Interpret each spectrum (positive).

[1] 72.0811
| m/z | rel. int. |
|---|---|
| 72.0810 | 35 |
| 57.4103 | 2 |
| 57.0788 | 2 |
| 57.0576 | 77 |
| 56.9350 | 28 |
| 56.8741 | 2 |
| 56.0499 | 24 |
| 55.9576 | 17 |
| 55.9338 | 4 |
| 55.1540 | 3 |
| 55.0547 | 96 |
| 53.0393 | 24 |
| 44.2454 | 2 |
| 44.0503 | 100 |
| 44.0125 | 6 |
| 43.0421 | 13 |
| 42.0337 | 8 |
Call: Ion formula probably C4H10N+. (p = 0.64).
Peak assignments: 42.0337: C2H4N+ (C2H6 lost); 44.0503: C2H6N+ (C2H4 lost); 55.0547: C4H7+ (NH3 lost); 56.0499: C3H6N+ (CH4 lost); 72.0810: C4H10N+ (precursor)

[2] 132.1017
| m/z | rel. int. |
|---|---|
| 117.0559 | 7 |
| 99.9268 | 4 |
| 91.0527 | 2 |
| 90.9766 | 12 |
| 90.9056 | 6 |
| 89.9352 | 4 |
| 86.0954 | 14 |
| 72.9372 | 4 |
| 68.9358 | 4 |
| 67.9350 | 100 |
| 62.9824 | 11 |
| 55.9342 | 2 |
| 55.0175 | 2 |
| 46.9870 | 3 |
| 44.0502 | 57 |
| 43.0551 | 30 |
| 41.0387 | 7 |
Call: Likely Leucine, CC(C)CC(N)C(=O)O or a close isomer (C6H13NO2, [M+H]+). Much of the strong signal is not assigned to this ion.

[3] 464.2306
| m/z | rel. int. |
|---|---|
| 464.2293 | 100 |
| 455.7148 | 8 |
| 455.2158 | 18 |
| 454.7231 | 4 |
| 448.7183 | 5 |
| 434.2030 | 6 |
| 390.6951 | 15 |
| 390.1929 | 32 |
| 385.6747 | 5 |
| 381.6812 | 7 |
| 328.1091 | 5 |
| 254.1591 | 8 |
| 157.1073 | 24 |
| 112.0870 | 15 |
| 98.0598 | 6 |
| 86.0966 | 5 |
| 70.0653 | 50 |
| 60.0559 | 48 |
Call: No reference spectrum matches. Formula: undetermined. Fragments with one fitting formula: 86.0966 C5H12N+, 70.0653 C4H8N+. Commonly read as 70.0653 (proline immonium), though other structures fit.

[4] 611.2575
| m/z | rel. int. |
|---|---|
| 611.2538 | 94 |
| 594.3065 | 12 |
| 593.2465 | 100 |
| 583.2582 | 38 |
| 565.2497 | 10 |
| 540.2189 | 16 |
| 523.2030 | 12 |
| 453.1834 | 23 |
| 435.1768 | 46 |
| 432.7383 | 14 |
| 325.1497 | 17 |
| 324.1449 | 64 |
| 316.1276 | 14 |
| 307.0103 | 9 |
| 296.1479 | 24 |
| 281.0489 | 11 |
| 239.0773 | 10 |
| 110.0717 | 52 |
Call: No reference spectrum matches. Formula: undetermined. Neutral losses: H2O to 593.2465.

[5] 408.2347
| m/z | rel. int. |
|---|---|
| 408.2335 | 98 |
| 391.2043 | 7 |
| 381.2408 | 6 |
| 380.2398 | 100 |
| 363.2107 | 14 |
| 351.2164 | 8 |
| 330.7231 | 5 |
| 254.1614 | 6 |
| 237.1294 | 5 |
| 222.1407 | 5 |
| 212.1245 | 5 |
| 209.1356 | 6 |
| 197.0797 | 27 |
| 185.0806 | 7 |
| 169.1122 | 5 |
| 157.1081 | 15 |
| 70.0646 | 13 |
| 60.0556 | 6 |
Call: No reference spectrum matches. Candidate ion formulas, none certain: C17H34N3O8+ (81% of fragment height). Neutral losses: CO to 380.2398, CH3NO to 363.2107. Fragments with one fitting formula: 70.0646 C4H8N+.

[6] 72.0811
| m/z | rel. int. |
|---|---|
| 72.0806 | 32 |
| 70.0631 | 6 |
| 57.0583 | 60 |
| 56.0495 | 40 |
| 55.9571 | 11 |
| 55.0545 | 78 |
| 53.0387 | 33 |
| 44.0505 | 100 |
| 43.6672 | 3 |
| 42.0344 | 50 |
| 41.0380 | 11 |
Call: Ion C4H10N+, likely [M+H]+ of C4H9N; structure open. (p = 0.95).
Peak assignments: 41.0380: C3H5+ (CH5N lost); 42.0344: C2H4N+ (C2H6 lost); 44.0505: C2H6N+ (C2H4 lost); 55.0545: C4H7+ (NH3 lost); 56.0495: C3H6N+ (CH4 lost); 72.0806: C4H10N+ (precursor)

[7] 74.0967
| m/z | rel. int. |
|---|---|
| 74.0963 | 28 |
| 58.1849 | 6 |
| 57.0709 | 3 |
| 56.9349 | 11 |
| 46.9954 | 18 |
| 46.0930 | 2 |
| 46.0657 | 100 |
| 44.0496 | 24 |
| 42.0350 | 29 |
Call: The ion is C4H12N+. Class: Organonitrogen compounds. (p = 1.00).
Peak assignments: 44.0496: C2H6N+ (C2H6 lost); 46.0657: C2H8N+ (C2H4 lost); 74.0963: C4H12N+ (precursor)

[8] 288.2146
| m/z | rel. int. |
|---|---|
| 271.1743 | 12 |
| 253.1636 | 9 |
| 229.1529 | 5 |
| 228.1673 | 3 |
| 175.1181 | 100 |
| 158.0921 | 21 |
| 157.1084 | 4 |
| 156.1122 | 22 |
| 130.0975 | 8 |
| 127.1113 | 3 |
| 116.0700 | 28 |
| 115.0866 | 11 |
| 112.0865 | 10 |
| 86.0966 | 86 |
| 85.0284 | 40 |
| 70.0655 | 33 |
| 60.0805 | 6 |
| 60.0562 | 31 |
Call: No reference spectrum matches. Formula: undetermined. Fragments with one fitting formula: 116.0700 C5H10NO2+, 86.0966 C5H12N+, 85.0284 C4H5O2+, 70.0655 C4H8N+, 60.0805 C3H10N+. Commonly read as 86.0966 (leucine or isoleucine immonium), 85.0284 (the acylcarnitine marker), 70.0655 (proline immonium), though other structures fit.

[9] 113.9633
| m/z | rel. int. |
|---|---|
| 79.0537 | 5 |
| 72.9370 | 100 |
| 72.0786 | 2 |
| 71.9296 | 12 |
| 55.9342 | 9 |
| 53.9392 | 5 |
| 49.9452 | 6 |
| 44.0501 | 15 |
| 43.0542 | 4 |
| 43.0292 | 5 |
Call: Reads as inorganic or metal-containing ion. (p = 0.80).

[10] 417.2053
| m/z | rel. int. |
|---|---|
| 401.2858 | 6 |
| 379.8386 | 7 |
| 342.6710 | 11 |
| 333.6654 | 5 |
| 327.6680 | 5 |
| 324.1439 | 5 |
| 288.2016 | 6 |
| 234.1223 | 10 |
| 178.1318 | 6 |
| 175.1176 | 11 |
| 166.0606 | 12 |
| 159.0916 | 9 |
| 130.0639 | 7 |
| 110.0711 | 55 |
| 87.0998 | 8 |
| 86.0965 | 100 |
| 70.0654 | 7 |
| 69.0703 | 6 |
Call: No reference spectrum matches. Formula: undetermined. Fragments with one fitting formula: 86.0965 C5H12N+, 70.0654 C4H8N+, 69.0703 C5H9+. Commonly read as 86.0965 (leucine or isoleucine immonium), though other structures fit.

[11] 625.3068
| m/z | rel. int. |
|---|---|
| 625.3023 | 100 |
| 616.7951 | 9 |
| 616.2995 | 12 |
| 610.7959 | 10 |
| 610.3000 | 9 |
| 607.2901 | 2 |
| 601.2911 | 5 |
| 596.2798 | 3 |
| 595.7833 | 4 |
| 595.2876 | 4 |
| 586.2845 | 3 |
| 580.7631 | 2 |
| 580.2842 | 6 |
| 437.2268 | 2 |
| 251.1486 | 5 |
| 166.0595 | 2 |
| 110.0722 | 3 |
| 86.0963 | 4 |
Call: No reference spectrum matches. Formula: undetermined. Neutral losses: CH3NO to 580.2842. Fragments with one fitting formula: 86.0963 C5H12N+. Commonly read as 86.0963 (leucine or isoleucine immonium), though other structures fit.

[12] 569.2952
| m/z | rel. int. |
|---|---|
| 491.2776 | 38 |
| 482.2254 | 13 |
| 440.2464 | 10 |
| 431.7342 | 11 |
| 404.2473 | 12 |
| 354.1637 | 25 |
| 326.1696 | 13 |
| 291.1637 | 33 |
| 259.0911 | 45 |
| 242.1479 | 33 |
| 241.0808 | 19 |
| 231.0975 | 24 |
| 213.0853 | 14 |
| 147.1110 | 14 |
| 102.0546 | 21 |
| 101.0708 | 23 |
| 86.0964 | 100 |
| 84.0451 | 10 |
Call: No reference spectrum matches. Formula: undetermined. Fragments with one fitting formula: 102.0546 C4H8NO2+, 101.0708 C4H9N2O+, 86.0964 C5H12N+, 84.0451 C4H6NO+. Commonly read as 86.0964 (leucine or isoleucine immonium), though other structures fit.

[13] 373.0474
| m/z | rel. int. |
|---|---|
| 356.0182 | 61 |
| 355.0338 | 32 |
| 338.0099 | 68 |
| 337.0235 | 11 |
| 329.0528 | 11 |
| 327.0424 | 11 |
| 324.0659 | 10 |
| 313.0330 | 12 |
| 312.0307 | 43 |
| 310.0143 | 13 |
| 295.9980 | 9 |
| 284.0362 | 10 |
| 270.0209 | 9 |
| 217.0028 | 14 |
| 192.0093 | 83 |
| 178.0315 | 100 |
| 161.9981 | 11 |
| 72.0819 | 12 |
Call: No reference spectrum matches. Candidate ion formulas, none certain: C15H14N2NaO6S+ (86% of fragment height). Neutral losses: H2O + NH3 to 338.0099, CH2O2 to 327.0424. Fragments with one fitting formula: 72.0819 C4H10N+.

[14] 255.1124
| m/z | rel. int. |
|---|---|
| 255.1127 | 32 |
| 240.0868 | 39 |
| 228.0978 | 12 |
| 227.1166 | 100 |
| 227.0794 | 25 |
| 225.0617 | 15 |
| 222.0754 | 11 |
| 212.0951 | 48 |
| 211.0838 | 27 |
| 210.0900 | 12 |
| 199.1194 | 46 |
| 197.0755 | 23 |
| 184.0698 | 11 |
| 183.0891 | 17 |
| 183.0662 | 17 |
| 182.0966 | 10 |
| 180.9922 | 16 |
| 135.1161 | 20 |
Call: Ion C15H15N2O2+, likely [M+H]+ of C15H14N2O2; structure open.

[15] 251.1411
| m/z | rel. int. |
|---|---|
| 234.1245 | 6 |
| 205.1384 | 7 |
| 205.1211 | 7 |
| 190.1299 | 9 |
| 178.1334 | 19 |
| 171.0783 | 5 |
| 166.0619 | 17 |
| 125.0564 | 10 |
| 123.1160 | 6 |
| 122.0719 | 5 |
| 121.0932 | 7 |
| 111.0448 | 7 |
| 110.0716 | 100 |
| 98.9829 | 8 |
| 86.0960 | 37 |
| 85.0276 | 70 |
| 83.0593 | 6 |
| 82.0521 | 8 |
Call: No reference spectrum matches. Formula: undetermined. Fragments with one fitting formula: 111.0448 C6H7O2+, 86.0960 C5H12N+. Commonly read as 86.0960 (leucine or isoleucine immonium), though other structures fit.

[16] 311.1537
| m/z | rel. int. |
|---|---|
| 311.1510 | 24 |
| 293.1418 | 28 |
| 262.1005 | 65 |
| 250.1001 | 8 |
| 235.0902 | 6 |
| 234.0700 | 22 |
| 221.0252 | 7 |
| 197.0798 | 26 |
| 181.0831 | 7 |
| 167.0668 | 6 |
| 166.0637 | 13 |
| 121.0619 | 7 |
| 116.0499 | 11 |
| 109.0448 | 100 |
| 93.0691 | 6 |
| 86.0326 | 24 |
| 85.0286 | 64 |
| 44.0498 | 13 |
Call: [M+H]+ of C19H19FN2O; best candidate, uncertain: N-desmethyl-citalopram, CNCCCC1(c2ccc(F)cc2)OCc2cc(C#N)ccc21. Class: Benzene and substituted derivatives. (p = 0.51).
Peak assignments: 44.0498: C2H6N+; 93.0691: C7H9+; 109.0448: C7H6F+; 166.0637: C12H8N+; 234.0700: C16H9FN+ (C3H11NO lost); 235.0902: C17H12F+ (C2H8N2O lost); 250.1001: C17H13FN+ (C2H7NO lost); 262.1005: C18H13FN+ (CH7NO lost)
Ranked candidates for C19H19FN2O [M+H]+: 0.51 N-desmethyl-citalopram, CNCCCC1(c2ccc(F)cc2)OCc2cc(C#N)ccc21; 0.10 [C-]#[N+]c1ccc2c(c1)COC2(CCCNC)c1ccc(F)cc1; 0.39 other

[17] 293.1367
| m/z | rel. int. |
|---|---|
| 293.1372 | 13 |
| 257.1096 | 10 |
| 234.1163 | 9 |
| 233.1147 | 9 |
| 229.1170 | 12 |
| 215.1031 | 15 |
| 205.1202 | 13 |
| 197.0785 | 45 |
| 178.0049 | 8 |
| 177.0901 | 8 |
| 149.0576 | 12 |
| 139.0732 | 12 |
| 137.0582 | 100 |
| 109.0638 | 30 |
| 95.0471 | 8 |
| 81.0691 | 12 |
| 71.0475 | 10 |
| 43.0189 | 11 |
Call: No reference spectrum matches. Formula: undetermined. Fragments with one fitting formula: 43.0189 C2H3O+.

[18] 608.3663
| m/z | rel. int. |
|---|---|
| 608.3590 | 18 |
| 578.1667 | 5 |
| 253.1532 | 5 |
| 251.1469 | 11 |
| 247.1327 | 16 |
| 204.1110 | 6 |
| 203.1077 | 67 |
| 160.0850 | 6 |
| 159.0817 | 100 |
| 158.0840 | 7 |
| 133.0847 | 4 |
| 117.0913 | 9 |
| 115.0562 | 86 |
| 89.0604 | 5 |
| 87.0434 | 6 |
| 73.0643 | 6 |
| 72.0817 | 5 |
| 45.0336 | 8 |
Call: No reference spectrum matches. Formula: undetermined. Fragments with one fitting formula: 89.0604 C4H9O2+, 87.0434 C4H7O2+, 45.0336 C2H5O+.

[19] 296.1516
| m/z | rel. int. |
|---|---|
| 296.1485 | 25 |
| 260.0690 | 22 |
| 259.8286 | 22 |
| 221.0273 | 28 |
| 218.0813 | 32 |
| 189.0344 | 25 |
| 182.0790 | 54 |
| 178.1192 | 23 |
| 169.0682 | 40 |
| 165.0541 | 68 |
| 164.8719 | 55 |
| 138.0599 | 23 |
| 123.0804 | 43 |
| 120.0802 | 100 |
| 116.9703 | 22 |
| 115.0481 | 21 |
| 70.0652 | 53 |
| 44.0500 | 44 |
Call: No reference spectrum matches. Formula: undetermined. Fragments with one fitting formula: 120.0802 C8H10N+, 70.0652 C4H8N+, 44.0500 C2H6N+. Commonly read as 120.0802 (phenylalanine immonium), 70.0652 (proline immonium), though other structures fit.

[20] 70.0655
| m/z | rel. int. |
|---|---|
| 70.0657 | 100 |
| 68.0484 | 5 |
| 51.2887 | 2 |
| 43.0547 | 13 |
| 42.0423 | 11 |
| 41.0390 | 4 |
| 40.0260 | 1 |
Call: The ion is C4H8N+.

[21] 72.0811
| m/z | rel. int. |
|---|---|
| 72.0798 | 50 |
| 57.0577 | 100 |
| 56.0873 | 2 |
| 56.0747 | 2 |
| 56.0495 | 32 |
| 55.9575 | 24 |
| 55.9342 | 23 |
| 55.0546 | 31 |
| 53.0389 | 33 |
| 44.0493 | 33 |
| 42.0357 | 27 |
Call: Ion C4H10N+, likely [M+H]+ of C4H9N; structure open. (p = 0.96).
Peak assignments: 44.0493: C2H6N+ (C2H4 lost); 55.0546: C4H7+ (NH3 lost); 56.0495: C3H6N+ (CH4 lost); 72.0798: C4H10N+ (precursor)

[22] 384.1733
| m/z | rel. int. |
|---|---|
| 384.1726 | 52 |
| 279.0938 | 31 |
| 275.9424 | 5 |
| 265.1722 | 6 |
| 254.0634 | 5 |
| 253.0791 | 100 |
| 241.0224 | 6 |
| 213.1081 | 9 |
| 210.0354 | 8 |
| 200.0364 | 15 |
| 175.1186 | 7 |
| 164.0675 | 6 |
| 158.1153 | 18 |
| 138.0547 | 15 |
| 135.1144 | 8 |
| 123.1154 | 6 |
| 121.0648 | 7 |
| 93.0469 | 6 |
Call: [M+H]+ of C21H25N3O2S; best candidate, uncertain: Quetiapine, OCCOCCN1CCN(C2=Nc3ccccc3Sc3ccccc32)CC1. Class: Benzothiazepines. (p = 0.56).
Peak assignments: 93.0469: C2H9N2S+; 121.0648: C8H9O+; 123.1154: C9H15+; 138.0547: C7H8NO2+; 210.0354: C13H8NS+; 253.0791: C15H13N2S+; 254.0634: C15H12NOS+; 279.0938: C17H15N2S+; 384.1726: C21H26N3O2S+ (precursor)
Ranked candidates for C21H25N3O2S [M+H]+: 0.56 Quetiapine, OCCOCCN1CCN(C2=Nc3ccccc3Sc3ccccc32)CC1; 0.44 other

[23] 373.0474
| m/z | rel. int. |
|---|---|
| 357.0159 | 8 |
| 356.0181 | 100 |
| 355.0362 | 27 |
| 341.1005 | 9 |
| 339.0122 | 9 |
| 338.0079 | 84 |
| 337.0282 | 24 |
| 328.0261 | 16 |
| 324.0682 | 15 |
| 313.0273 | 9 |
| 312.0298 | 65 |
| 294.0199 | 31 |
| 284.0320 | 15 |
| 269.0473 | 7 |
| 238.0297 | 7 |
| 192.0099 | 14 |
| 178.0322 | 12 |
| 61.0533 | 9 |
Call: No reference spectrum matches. Candidate ion formulas, none certain: C9H17N4O8S2+ (86% of fragment height). Neutral losses: H2O to 355.0362, H2O + NH3 to 338.0079, CH3NO to 328.0261.

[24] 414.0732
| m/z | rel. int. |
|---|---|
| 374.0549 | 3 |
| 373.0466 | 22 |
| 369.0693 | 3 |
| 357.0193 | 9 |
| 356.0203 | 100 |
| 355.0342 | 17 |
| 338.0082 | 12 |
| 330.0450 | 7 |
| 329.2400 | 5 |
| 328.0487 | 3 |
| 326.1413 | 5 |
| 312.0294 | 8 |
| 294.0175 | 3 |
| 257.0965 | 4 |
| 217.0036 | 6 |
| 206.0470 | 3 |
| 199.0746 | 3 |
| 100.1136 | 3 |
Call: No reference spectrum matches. Candidate ion formulas, none certain: C17H15F3N3O4S+ (89% of fragment height).

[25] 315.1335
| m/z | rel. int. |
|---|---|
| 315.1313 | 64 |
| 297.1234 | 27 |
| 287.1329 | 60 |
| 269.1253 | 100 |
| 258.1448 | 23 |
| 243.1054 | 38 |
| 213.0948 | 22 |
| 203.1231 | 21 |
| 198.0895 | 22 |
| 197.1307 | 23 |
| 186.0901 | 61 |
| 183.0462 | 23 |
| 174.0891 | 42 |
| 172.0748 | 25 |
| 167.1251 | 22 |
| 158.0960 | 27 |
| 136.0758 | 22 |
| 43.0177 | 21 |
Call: Ion C17H19N2O4+, likely [M+H]+ of C17H18N2O4; structure open.

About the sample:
Organism: Homo sapiens
MS platform: 6545 Q-TOF LC/MS
Project: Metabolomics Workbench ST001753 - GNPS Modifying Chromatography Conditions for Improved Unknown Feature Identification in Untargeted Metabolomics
